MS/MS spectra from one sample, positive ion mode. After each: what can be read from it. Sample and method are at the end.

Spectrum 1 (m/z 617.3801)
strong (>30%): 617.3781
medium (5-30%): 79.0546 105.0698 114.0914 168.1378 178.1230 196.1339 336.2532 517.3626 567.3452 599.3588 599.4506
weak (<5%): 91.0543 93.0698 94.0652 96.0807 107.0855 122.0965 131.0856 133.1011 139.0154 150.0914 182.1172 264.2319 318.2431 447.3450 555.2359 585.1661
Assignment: Tentative formulas, best first: C34H53N2O8+ (score 0.19, explains 86%). Low-mass fragments fit 150.0914 C9H12NO+, 133.1011 C10H13+, 131.0856 C10H11+, 122.0965 C8H12N+, 114.0914 C6H12NO+, 107.0855 C8H11+, 105.0698 C8H9+, 96.0807 C6H10N+, 94.0652 C6H8N+, 93.0698 C7H9+, 91.0543 C7H7+, 79.0546 C6H7+. Possible markers: 91.0543 (benzyl or tropylium). tR 7.9 min.

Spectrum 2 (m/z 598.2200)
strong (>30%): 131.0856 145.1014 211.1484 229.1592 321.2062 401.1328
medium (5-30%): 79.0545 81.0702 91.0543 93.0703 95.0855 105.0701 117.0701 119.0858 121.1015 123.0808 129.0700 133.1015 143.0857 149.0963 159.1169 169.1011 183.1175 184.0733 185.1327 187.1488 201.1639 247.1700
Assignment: Tentative formulas, best first: C31H37NO9P+ (score 0.09, explains 100%). Low-mass fragments fit 169.1011 C13H13+, 159.1169 C12H15+, 149.0963 C10H13O+, 145.1014 C11H13+, 143.0857 C11H11+, 133.1015 C10H13+, 131.0856 C10H11+, 129.0700 C10H9+, 123.0808 C8H11O+, 121.1015 C9H13+, 119.0858 C9H11+, 117.0701 C9H9+, 105.0701 C8H9+, 95.0855 C7H11+, 93.0703 C7H9+, 91.0543 C7H7+, 81.0702 C6H9+, 79.0545 C6H7+. Possible markers: 91.0543 (benzyl or tropylium). tR 8.1 min.

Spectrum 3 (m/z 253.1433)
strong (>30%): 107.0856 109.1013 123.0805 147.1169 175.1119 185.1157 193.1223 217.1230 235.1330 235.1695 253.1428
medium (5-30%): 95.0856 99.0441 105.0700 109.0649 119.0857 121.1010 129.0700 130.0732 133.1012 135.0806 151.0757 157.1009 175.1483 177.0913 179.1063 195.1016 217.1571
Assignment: Ion C14H21O4+, likely [M+H]+ of C14H20O4; structure open. tR 7.8 min.
Annotated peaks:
253.1428: C14H21O4+ (precursor)
235.1330: C14H19O3+ (loss of H2O)
217.1230: C14H17O2+ (loss of 2 H2O)
195.1016: C11H15O3+ (loss of C3H6O)
193.1223: C12H17O2+ (loss of C2H4O2)
179.1063: C11H15O2+ (loss of C3H6O2)
177.0913: C11H13O2+ (loss of C3H8O2)
175.1483: C13H19+ (loss of CH2O4)
175.1119: C12H15O+ (loss of C2H6O3)
157.1009: C12H13+ (loss of C2H8O4)
151.0757: C9H11O2+
147.1169: C11H15+
135.0806: C9H11O+
133.1012: C10H13+
129.0700: C10H9+
123.0805: C8H11O+
121.1010: C9H13+
119.0857: C9H11+
109.1013: C8H13+
109.0649: C7H9O+
107.0856: C8H11+
105.0700: C8H9+
99.0441: C5H7O2+
95.0856: C7H11+

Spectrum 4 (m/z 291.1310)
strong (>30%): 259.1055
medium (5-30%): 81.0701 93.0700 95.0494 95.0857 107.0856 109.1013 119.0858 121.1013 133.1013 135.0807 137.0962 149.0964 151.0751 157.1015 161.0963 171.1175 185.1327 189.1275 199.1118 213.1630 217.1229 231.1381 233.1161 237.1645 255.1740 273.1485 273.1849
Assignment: Ion formula probably C10H19N4O6+. This spectrum alone may not be enough to confirm it. tR 8.0 min.

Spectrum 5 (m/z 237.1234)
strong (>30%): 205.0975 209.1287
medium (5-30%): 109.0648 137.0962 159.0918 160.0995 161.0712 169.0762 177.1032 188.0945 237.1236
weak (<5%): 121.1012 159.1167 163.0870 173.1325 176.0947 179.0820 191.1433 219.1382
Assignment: Ion C12H17N2O3+, likely [M+H]+ of C12H16N2O3; structure open. tR 8.0 min.
Possible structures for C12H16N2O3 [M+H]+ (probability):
COCCN(C)c1ccc2c(c1)NC(=O)C2O 0.07
8-methoxy-4-(2-methoxyethyl)-1,3-dihydroquinoxalin-2-one, COCCN1CC(=O)Nc2c(OC)cccc21 0.03
something else 0.90
Annotated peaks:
237.1236: C12H17N2O3+ (precursor)
209.1287: C11H17N2O2+ (loss of CO)
205.0975: C11H13N2O2+ (loss of CH4O)
188.0945: C11H12N2O+•
179.0820: C9H11N2O2+ (loss of C3H6O)
177.1032: C10H13N2O+ (loss of C2H4O2)
169.0762: C11H9N2+ (loss of CH8O3)
161.0712: C9H9N2O+ (loss of C3H8O2)
159.0918: C10H11N2+ (loss of C2H6O3)
137.0962: C9H13O+
109.0648: C7H9O+

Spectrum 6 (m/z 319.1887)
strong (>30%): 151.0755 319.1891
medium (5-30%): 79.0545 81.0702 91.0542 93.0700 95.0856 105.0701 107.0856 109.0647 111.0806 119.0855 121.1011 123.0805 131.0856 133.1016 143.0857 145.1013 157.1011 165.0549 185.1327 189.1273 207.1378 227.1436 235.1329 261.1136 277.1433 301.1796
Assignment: Mass differences fit H2O to 301.1796. Low-mass fragments fit 157.1011 C12H13+, 145.1013 C11H13+, 143.0857 C11H11+, 133.1016 C10H13+, 131.0856 C10H11+, 123.0805 C8H11O+, 121.1011 C9H13+, 119.0855 C9H11+, 111.0806 C7H11O+, 109.0647 C7H9O+, 107.0856 C8H11+, 105.0701 C8H9+, 95.0856 C7H11+, 93.0700 C7H9+, 91.0542 C7H7+, 81.0702 C6H9+, 79.0545 C6H7+. Possible markers: 91.0542 (benzyl or tropylium). tR 8.0 min.

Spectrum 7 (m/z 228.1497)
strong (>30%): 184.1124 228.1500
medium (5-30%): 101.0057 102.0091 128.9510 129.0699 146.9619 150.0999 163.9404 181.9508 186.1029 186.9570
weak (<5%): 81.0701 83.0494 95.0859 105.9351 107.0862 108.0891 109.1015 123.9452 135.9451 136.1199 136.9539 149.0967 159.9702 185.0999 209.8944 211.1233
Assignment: Ion formula probably C14H18N3+. This scan alone may not settle the call. tR 7.9 min.
Possible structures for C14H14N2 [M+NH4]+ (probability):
CC(C#N)C1CCC(C#N)c2ccccc21 0.17
something else 0.83
Annotated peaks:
228.1500: C14H18N3+ (precursor)
211.1233: C14H15N2+ (loss of NH3)
186.1029: C11H12N3+ (loss of C3H6)
184.1124: C13H14N+ (loss of CH4N2)
129.0699: C10H9+ (loss of C4H9N3)
109.1015: C8H13+
107.0862: C8H11+
95.0859: C7H11+
81.0701: C6H9+

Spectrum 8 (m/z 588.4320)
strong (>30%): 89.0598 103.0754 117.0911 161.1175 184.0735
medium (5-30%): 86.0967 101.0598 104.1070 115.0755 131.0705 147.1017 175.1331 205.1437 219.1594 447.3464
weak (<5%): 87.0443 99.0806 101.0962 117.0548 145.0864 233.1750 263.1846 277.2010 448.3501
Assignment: Low-mass fragments fit 161.1175 C8H17O3+, 147.1017 C7H15O3+, 131.0705 C6H11O3+, 117.0911 C6H13O2+, 115.0755 C6H11O2+, 104.1070 C5H14NO+, 103.0754 C5H11O2+, 101.0598 C5H9O2+, 89.0598 C4H9O2+, 86.0967 C5H12N+. Possible markers: 104.1070 (choline), 89.0598 (polyethylene glycol unit). tR 7.8 min.

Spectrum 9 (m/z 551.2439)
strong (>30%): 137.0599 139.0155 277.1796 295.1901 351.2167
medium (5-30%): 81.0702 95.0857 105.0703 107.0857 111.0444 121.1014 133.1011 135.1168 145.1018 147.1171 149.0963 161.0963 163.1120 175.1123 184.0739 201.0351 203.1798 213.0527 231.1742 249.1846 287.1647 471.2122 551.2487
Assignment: Low-mass fragments fit 163.1120 C11H15O+, 149.0963 C10H13O+, 147.1171 C11H15+, 145.1018 C11H13+, 135.1168 C10H15+, 133.1011 C10H13+, 121.1014 C9H13+, 111.0444 C6H7O2+, 107.0857 C8H11+, 105.0703 C8H9+, 95.0857 C7H11+, 81.0702 C6H9+. tR 8.0 min.

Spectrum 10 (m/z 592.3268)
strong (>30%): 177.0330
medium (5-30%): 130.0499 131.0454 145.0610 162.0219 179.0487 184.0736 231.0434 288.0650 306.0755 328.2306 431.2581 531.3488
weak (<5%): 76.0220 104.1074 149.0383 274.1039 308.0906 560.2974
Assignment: Low-mass fragments fit 145.0610 C5H9N2O3+, 130.0499 C5H8NO3+. tR 8.0 min.

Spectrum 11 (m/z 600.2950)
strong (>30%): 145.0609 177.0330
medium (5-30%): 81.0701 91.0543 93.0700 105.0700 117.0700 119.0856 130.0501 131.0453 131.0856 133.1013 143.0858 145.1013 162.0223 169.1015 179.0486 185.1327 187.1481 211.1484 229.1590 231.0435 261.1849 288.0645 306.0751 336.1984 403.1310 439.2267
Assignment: Tentative formulas, best first: C28H46N3O9S+ (score 0.27, explains 100%). Low-mass fragments fit 169.1015 C13H13+, 145.1013 C11H13+, 145.0609 C5H9N2O3+, 143.0858 C11H11+, 133.1013 C10H13+, 131.0856 C10H11+, 130.0501 C5H8NO3+, 119.0856 C9H11+, 117.0700 C9H9+, 105.0700 C8H9+, 93.0700 C7H9+, 91.0543 C7H7+, 81.0701 C6H9+. Possible markers: 91.0543 (benzyl or tropylium). tR 7.8 min.

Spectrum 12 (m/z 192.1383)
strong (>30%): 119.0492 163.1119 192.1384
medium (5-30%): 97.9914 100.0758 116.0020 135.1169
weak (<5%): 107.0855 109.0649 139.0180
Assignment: Composition C12H18NO+; not identified further. Class: Benzene and substituted derivatives. This scan alone may not settle the call. tR 7.8 min.
Annotated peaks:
192.1384: C12H18NO+ (precursor)
163.1119: C11H15O+ (loss of CH3N)
135.1169: C10H15+ (loss of C2H3NO)
119.0492: C8H7O+ (loss of C4H11N)
100.0758: C5H10NO+ (loss of C7H8)

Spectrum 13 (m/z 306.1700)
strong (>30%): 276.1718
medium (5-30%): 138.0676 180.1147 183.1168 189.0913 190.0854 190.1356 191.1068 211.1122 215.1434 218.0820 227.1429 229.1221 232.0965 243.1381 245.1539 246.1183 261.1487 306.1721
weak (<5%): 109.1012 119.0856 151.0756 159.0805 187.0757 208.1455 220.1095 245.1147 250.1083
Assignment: Tentative formulas, best first: C17H24NO4+ (score 0.75, explains 89%). Under C17H24NO4+: main product ions: 261.1487 C16H21O3+, 250.1083 C13H16NO4+, 245.1539 C16H21O2+, 243.1381 C16H19O2+, 232.0965 C13H14NO3+, 229.1221 C15H17O2+, 227.1429 C16H19O+, 218.0820 C12H12NO3+, 215.1434 C15H19O+, 211.1122 C15H15O+, 191.1068 C12H15O2+, 189.0913 C12H13O2+, 187.0757 C12H11O2+, 183.1168 C14H15+, 119.0856 C9H11+, 109.1012 C8H13+. Mass differences fit CH3NO to 261.1487. tR 7.9 min.

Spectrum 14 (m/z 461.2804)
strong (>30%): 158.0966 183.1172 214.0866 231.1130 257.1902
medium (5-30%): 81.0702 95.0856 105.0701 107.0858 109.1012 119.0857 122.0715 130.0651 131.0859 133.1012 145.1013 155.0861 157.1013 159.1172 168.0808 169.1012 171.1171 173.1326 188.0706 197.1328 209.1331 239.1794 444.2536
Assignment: Tentative formulas, best first: C29H37N2O3+ (score 0.81, explains 100%). Top candidate: [M+H]+ of C29H36N2O3. Under C29H37N2O3+: main product ions: 444.2536 C29H34NO3+, 257.1902 C18H25O+, 239.1794 C18H23+, 231.1130 C13H15N2O2+, 214.0866 C13H12NO2+, 209.1331 C16H17+, 197.1328 C15H17+, 188.0706 C11H10NO2+, 183.1172 C14H15+, 173.1326 C13H17+, 171.1171 C13H15+, 169.1012 C13H13+, 168.0808 C12H10N+, 159.1172 C12H15+, 158.0966 C11H12N+, 157.1013 C12H13+, 155.0861 C12H11+, 145.1013 C11H13+, 133.1012 C10H13+, 131.0859 C10H11+, 130.0651 C9H8N+, 119.0857 C9H11+, 109.1012 C8H13+, 107.0858 C8H11+, 105.0701 C8H9+, 95.0856 C7H11+, 81.0702 C6H9+. Mass differences fit NH3 to 444.2536. tR 7.9 min.

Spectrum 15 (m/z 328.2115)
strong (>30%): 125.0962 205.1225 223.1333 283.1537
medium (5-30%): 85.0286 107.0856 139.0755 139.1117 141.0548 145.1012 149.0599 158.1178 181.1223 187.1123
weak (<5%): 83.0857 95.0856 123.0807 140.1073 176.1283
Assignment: Ion C17H30NO5+, likely [M+NH4]+ of C17H26O5; structure open. tR 7.9 min.
Annotated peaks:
283.1537: C15H23O5+ (loss of C2H7N)
223.1333: C13H19O3+
181.1223: C11H17O2+
176.1283: C8H18NO3+
158.1178: C8H16NO2+
149.0599: C9H9O2+
145.1012: C11H13+
141.0548: C7H9O3+
139.1117: C9H15O+
139.0755: C8H11O2+
125.0962: C8H13O+
123.0807: C8H11O+
107.0856: C8H11+
85.0286: C4H5O2+
83.0857: C6H11+

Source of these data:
Organism: Pseudo-nitzschia hasleana
MS platform: Q-Exactive
Material: culture dissolved organic matter
Extract: unfiltered
Project: Pseudonitzschia Metabolomes
